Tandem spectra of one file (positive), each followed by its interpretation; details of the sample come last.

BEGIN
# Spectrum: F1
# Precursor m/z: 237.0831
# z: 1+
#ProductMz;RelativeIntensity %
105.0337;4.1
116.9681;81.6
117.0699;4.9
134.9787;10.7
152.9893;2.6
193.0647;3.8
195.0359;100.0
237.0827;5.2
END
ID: Reads as calcium adduct ion (CaC8H21O3S+). Confidence 0.93. It comes off at 10.3 min.

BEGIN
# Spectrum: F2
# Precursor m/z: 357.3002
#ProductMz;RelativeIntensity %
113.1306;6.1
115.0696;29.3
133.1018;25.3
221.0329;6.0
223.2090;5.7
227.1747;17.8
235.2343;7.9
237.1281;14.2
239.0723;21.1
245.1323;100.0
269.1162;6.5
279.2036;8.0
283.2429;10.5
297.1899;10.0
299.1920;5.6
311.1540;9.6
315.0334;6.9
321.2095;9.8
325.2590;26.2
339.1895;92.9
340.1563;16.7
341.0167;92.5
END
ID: Composition C21H41O4+; not identified further. A better scan would help confirm this. It comes off at 10.4 min.

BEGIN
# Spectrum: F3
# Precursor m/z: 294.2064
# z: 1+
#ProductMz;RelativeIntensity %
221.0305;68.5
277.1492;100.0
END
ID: Composition C17H28NO3+; not identified further. Much of the strong signal is not assigned to this ion. It comes off at 10.4 min.

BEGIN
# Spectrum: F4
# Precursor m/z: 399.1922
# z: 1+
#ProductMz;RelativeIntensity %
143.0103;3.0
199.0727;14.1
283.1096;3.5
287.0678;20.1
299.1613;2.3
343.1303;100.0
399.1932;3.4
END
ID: Mass differences fit C4H8 to 343.1303. Formula candidates: C20H32O6P+ (score 0.27, explains 100%). It comes off at 10.7 min.

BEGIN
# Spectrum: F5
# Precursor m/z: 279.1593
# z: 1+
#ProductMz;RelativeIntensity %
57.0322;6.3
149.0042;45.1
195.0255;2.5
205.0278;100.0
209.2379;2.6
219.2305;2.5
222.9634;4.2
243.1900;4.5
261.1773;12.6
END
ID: Composition C16H23O4+; not identified further. A better scan would help confirm this. Much of the strong signal is not assigned to this ion. It comes off at 12.2 min.

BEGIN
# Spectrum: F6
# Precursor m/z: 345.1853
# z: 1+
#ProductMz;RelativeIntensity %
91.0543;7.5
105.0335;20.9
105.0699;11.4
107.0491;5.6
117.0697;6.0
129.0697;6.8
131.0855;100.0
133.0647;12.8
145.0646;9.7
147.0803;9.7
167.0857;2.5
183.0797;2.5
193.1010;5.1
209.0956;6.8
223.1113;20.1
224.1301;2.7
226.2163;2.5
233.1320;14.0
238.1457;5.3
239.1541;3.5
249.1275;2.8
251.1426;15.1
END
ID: Best ion formula, uncertain: C24H25O2+. Confidence 0.84. It comes off at 12.4 min.
Peak assignments: 91.0543: C7H7+; 105.0335: C7H5O+; 105.0699: C8H9+; 107.0491: C7H7O+; 117.0697: C9H9+; 129.0697: C10H9+; 131.0855: C10H11+; 133.0647: C9H9O+; 145.0646: C10H9O+; 147.0803: C10H11O+; 193.1010: C15H13+; 209.0956: C15H13O+; 223.1113: C16H15O+; 233.1320: C18H17+; 251.1426: C18H19O+ loss of C6H6O

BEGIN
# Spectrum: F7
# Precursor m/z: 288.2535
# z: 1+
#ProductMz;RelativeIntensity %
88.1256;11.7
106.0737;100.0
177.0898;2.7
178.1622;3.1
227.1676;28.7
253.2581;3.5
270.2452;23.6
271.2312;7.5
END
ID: Best ion formula, uncertain: C16H34NO3+. Much of the strong signal is not assigned to this ion. It comes off at 10.5 min.

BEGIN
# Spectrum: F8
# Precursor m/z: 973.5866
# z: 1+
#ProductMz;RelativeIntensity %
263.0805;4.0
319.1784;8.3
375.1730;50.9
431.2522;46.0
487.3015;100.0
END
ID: Best ion formula, uncertain: C58H87O8P2+. A better scan would help confirm this. Confidence 0.82. It comes off at 11.7 min.
Peak assignments: 319.1784: C12H33O5P2+; 487.3015: C36H39O+
Chance of each structure for C29H43O4P [2M+H]+: CC(C)(C)c1cc2c(c(C(C)(C)C)c1)OP(=O)(O)Oc1c(cc(C(C)(C)C)cc1C(C)(C)C)C2 (0.30); none of these (0.70)

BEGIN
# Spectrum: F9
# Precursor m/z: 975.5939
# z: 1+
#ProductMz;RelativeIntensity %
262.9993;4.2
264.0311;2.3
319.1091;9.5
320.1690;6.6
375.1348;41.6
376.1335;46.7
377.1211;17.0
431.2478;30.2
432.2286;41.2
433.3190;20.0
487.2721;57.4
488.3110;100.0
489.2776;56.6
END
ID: Best ion formula, uncertain: C58H87O8P2+. What was isolated is the M+2 isotope of that ion. Confidence 0.65. It comes off at 11.8 min.

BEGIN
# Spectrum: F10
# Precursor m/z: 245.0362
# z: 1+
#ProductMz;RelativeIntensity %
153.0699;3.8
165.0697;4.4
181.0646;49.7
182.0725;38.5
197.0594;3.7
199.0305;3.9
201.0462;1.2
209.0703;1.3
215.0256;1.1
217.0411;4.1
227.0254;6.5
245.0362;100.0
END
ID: Best ion formula, uncertain: C14H10ClO2+. Confidence 0.66. It comes off at 11.3 min.
Peak assignments: 153.0699: C12H9+ loss of C2HClO2; 165.0697: C13H9+ loss of CHClO2; 181.0646: C13H9O+ loss of CHClO; 182.0725: C13H10O+•; 197.0594: C13H9O2+ loss of CHCl; 199.0305: C13H8Cl+ loss of CH2O2; 217.0411: C13H10ClO+ loss of CO; 227.0254: C14H8ClO+ loss of H2O; 245.0362: C14H10ClO2+ precursor

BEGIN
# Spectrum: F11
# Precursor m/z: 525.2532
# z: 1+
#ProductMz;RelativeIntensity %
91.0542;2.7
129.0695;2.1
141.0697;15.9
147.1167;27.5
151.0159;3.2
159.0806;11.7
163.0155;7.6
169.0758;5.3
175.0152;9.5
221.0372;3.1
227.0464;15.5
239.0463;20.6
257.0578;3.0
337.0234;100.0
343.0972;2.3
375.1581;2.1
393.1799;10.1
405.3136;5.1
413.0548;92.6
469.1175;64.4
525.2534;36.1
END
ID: Fragments with one fitting formula: 147.1167 C11H15+, 141.0697 C11H9+. It comes off at 11.2 min.

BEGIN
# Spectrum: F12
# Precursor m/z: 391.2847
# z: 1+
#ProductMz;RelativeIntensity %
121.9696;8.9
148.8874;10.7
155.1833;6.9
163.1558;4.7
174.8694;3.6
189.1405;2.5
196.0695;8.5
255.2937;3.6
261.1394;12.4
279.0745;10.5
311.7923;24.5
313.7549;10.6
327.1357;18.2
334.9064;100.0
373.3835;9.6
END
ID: Best ion formula, uncertain: C24H39O4+. A better scan would help confirm this. Much of the strong signal is not assigned to this ion. It comes off at 11.5 min.

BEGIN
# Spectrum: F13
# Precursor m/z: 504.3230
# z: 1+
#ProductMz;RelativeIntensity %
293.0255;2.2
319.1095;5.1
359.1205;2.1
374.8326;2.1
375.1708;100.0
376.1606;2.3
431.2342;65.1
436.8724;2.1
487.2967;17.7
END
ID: Likely formula C29H43O4P ([M+NH4]+, ion C29H47NO4P+). Confidence 0.72. It comes off at 10.9 min.
Peak assignments: 319.1095: C17H20O4P+; 375.1708: C21H28O4P+; 431.2342: C25H36O4P+ loss of C4H11N; 487.2967: C29H44O4P+ loss of NH3
Chance of each structure for C29H43O4P [M+NH4]+: CC(C)(C)c1cc2c(c(C(C)(C)C)c1)OP(=O)(O)Oc1c(cc(C(C)(C)C)cc1C(C)(C)C)C2 (0.36); none of these (0.64)

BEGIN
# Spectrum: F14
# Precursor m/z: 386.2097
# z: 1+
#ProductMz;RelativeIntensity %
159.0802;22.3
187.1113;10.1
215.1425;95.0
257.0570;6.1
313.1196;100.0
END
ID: Formula candidates: C19H33NO5P+ (score 0.76, explains 93%). The first would be C19H32NO5P as [M+H]+. Assuming C19H33NO5P+: fragment formulas: 313.1196 C15H22O5P+, 257.0570 C11H14O5P+, 215.1425 C15H19O+, 187.1113 C13H15O+, 159.0802 C11H11O+. It comes off at 11.8 min.

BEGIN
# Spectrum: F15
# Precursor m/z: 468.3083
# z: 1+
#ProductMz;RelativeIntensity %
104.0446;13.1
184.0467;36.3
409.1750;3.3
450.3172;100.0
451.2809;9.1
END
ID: Best ion formula, uncertain: C22H47NO7P+. Much of the strong signal is not assigned to this ion. It comes off at 12.4 min.

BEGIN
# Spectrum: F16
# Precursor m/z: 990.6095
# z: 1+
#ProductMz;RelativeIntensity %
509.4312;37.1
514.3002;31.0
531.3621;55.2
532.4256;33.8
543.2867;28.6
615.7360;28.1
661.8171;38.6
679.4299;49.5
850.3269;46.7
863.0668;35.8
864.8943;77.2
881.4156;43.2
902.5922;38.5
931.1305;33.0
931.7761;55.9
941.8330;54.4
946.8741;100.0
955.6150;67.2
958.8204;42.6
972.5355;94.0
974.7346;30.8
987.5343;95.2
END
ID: Best ion formula, uncertain: C58H90NO8P2+. This ion alone may not settle the call. Much of the strong signal is not assigned to this ion. It comes off at 10.8 min.

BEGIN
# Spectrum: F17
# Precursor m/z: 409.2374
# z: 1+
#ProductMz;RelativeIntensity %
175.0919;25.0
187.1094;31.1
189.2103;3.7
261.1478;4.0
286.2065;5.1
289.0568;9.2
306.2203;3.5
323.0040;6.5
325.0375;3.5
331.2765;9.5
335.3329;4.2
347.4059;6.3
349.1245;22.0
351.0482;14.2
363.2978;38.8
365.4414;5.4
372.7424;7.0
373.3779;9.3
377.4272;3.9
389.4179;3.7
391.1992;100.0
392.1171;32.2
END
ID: Best ion formula, uncertain: C26H33O4+. A better scan would help confirm this. Much of the strong signal is not assigned to this ion. It comes off at 10.3 min.

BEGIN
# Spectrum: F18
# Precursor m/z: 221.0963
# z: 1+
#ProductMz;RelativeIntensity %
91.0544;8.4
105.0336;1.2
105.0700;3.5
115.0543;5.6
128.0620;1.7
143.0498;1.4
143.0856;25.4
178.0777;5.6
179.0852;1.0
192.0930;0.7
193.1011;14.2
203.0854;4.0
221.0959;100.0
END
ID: Composition C16H13O+; not identified further. Confidence 1.00. It comes off at 12.4 min.
Peak assignments: 91.0544: C7H7+; 105.0336: C7H5O+; 105.0700: C8H9+; 115.0543: C9H7+; 143.0498: C10H7O+ loss of C6H6; 178.0777: C14H10+•; 193.1011: C15H13+ loss of CO; 203.0854: C16H11+ loss of H2O; 221.0959: C16H13O+ precursor

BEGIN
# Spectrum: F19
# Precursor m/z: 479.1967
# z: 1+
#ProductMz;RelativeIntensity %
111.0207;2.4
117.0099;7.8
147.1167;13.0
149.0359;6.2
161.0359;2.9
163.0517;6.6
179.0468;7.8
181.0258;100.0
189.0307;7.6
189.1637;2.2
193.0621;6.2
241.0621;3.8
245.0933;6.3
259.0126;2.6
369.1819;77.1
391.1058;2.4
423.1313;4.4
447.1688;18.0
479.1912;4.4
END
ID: Mass differences fit CH4O to 447.1688. Fragments with one fitting formula: 147.1167 C11H15+. Formula candidates: C21H37O8P2+ (score 0.14, explains 100%). It comes off at 11.5 min.

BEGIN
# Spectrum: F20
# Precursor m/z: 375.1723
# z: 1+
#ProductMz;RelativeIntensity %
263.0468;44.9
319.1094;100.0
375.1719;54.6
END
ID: Best ion formula, uncertain: C21H28O4P+. Confidence 0.58. It comes off at 10.4 min.
Peak assignments: 263.0468: C13H12O4P+; 319.1094: C17H20O4P+ loss of C4H8; 375.1719: C21H28O4P+ precursor

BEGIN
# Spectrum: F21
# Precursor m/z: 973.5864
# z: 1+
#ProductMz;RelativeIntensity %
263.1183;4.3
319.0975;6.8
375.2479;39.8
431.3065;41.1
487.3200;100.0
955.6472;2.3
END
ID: Best ion formula, uncertain: C58H87O8P2+. A better scan would help confirm this. Confidence 0.82. It comes off at 10.7 min.
Peak assignments: 319.0975: C20H15O4+
Chance of each structure for C29H43O4P [2M+H]+: CC(C)(C)c1cc2c(c(C(C)(C)C)c1)OP(=O)(O)Oc1c(cc(C(C)(C)C)cc1C(C)(C)C)C2 (0.30); none of these (0.70)

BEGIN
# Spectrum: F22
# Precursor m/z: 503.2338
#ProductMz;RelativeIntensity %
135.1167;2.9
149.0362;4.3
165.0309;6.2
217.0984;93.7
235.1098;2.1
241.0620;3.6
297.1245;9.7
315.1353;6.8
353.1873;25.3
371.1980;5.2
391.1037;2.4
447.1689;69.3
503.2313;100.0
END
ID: Formula candidates: C24H41O7P2+ (score 0.31, explains 92%). It comes off at 11.7 min.

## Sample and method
Organism: Homo sapiens
Acquired on: LTQ Orbitrap Velos
Sample metadata: time: 12 h; extract: MPLEx chloroform/methanol, organic phase (lipids); strain: Calu-3; treatment: mock infection; material: cultured lung cells, lipid extract; method: lipidomics LC-MS/MS, positive mode, C18 column, LTQ Orbitrap Velos
Data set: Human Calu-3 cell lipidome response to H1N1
